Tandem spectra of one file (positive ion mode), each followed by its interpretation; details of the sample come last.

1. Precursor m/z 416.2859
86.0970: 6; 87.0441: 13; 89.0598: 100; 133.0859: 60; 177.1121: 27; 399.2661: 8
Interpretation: C18H42NO9+; most likely C18H38O9 as [M+NH4]+. No structure assigned. Estimated probability 0.80. Eluted at 144 s.
Peak assignments: 87.0441 C4H7O2+; 89.0598 C4H9O2+; 133.0859 C6H13O3+; 177.1121 C8H17O4+
Possible structures for C18H38O9 [M+NH4]+ (probability): 3,6,9,12,15,18,21,24-octaoxahexacosan-1-ol, CCOCCOCCOCCOCCOCCOCCOCCOCCO: 41%; something else: 59%

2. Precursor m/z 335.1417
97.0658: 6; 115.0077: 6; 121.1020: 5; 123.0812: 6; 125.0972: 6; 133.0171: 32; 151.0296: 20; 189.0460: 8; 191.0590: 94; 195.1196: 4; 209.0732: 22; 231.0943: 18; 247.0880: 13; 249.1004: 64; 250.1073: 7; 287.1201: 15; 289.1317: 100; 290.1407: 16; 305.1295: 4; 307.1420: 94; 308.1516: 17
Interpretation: Probably not a sample metabolite as such: calcium adduct ion, CaC17H24N2ONa+. Estimated probability 0.54. Eluted at 143 s.

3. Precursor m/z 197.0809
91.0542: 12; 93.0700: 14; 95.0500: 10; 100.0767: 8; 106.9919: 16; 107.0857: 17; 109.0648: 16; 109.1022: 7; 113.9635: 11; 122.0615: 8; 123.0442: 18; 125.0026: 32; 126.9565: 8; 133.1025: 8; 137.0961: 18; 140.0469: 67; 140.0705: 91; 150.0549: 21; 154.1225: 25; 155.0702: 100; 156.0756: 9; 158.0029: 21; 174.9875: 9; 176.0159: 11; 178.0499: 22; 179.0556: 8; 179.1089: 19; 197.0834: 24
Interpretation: C10H13O4+; most likely C10H12O4 as [M+H]+. No structure assigned. Eluted at 146 s.

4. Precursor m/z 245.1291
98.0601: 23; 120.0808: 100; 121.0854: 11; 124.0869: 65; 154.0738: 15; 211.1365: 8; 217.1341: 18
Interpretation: Neutral losses: CO to 217.1341. Low-mass fragments fit 124.0869 C6H10N3+, 120.0808 C8H10N+, 98.0601 C5H8NO+. Commonly read as 120.0808 (phenylalanine immonium), though other structures fit. Eluted at 146 s.

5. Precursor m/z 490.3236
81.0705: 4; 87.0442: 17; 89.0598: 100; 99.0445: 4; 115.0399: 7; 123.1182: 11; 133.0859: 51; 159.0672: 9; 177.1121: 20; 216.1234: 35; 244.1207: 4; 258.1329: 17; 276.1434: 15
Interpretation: Tentative composition C21H48NO11+. Estimated probability 0.61. Eluted at 142 s.
Peak assignments: 81.0705 C6H9+; 87.0442 C4H7O2+; 89.0598 C4H9O2+; 99.0445 C5H7O2+; 115.0399 C5H7O3+; 133.0859 C6H13O3+; 177.1121 C8H17O4+; 216.1234 C10H18NO4+; 258.1329 C12H20NO5+

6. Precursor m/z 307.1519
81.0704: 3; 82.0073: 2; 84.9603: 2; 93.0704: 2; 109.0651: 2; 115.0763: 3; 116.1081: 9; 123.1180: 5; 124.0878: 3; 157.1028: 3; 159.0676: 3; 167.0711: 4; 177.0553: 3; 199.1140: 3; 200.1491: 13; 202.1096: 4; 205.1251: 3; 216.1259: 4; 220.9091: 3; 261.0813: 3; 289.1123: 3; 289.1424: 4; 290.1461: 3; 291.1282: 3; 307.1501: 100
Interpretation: Tentative composition C15H24NaO5+. A better scan would help confirm this. Eluted at 145 s.

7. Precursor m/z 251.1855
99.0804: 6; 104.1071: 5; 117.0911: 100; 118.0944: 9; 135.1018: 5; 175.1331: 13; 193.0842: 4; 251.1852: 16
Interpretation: Tentative composition C12H27O5+. A better scan would help confirm this. Estimated probability 0.79. Eluted at 143 s.
Peak assignments: 99.0804 C6H11O+; 117.0911 C6H13O2+; 135.1018 C6H15O3+; 175.1331 C9H19O3+ loss of C3H8O2; 251.1852 precursor
Possible structures for C12H26O5 [M+H]+ (probability): Tetrapropylene glycol, CC(O)COC(C)COC(C)COC(C)CO: 11%; 2,2'-(Oxydimethanediyl)bis(2-ethylpropane-1,3-diol), CCC(CO)(CO)COCC(CC)(CO)CO: 4%; 3,6,9,12,15-Pentaoxaheptadecane, CCOCCOCCOCCOCCOCC: 4%; something else: 81%

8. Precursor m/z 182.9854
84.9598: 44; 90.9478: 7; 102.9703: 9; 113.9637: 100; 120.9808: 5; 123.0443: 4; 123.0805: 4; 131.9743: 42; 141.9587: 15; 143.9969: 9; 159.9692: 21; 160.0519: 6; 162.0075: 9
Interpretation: Reads as inorganic or metal-containing ion. Estimated probability 0.80. Eluted at 145 s.

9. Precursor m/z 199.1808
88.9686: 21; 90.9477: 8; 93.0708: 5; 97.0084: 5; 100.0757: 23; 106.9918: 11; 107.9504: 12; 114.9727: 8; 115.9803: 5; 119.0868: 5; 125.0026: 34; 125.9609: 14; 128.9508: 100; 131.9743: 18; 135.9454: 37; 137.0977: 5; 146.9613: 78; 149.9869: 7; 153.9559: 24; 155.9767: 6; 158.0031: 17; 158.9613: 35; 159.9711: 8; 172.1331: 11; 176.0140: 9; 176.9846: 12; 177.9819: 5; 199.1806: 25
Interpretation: Tentative composition C11H23N2O+. The call may need more than this one scan. Some main peaks are unassigned, so the spectrum may be mixed. Eluted at 141 s.

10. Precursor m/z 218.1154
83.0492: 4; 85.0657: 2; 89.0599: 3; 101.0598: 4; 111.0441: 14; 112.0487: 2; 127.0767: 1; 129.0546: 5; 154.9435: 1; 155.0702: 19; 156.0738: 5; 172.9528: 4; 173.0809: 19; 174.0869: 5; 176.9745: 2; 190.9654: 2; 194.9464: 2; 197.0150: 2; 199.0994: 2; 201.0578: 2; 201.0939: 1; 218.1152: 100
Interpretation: C11H17NNaO2+; most likely C11H17NO2 as [M+Na]+. No structure assigned. Estimated probability 0.78. Eluted at 141 s.
Peak assignments: 83.0492 C5H7O+; 85.0657 C5H9O+; 101.0598 C5H9O2+; 111.0441 C6H7O2+; 129.0546 C7H8NNa+•; 173.0809 C9H12NNaO+•; 218.1152 precursor

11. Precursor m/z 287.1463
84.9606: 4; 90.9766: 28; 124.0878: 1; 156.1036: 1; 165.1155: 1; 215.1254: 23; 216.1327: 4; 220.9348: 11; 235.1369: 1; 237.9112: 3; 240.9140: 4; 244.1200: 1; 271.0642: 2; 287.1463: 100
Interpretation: Tentative composition C12H24NaO6+. Eluted at 147 s.

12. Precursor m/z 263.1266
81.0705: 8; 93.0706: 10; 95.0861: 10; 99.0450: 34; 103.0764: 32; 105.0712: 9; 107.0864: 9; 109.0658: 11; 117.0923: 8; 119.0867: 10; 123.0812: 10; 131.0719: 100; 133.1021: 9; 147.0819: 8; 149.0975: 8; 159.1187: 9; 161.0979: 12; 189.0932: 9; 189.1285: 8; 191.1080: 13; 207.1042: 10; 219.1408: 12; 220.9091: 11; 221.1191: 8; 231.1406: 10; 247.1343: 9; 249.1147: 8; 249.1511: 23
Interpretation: Low-mass fragments fit 95.0861 C7H11+, 81.0705 C6H9+. Eluted at 146 s.

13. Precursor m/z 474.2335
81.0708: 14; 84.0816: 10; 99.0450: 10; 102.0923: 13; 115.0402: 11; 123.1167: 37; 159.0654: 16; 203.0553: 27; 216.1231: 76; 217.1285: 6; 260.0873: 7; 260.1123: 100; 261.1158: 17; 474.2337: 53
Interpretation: Tentative composition C22H36NO10+. Estimated probability 0.70. Eluted at 139 s.
Peak assignments: 81.0708 C6H9+; 84.0816 C5H10N+; 99.0450 C5H7O2+; 102.0923 C5H12NO+; 123.1167 C9H15+; 159.0654 C7H11O4+; 203.0553 C8H11O6+; 216.1231 C10H18NO4+; 260.1123 C11H18NO6+; 474.2337 precursor

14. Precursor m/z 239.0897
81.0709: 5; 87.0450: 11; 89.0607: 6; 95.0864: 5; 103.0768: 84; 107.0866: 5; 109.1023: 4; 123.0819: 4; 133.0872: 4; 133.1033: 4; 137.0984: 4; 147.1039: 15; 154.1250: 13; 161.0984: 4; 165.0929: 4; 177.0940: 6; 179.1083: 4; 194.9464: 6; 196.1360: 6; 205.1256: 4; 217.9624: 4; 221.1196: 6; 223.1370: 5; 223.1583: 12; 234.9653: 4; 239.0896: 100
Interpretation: The ion is C10H16NaO5+. This ion alone may not settle the call. Eluted at 144 s.

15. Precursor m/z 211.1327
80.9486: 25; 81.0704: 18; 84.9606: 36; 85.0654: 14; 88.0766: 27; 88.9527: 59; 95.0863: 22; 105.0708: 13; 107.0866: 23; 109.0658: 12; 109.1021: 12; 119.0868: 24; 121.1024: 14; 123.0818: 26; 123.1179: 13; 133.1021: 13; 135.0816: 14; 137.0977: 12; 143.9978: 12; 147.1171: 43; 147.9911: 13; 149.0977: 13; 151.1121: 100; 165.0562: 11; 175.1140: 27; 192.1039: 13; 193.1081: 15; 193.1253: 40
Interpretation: The ion is C12H19O3+. Eluted at 142 s.

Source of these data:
Organism or sample type: Zea mays with Bacillus subtilis
Instrument: Q-Exactive
Preparation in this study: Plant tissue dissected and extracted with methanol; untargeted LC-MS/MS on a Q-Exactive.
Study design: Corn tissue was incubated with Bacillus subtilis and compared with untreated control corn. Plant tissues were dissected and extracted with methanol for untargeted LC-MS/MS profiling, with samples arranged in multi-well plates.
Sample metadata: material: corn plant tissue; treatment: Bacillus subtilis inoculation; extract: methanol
Data set: Corn-Bacillus Interaction V
Tags: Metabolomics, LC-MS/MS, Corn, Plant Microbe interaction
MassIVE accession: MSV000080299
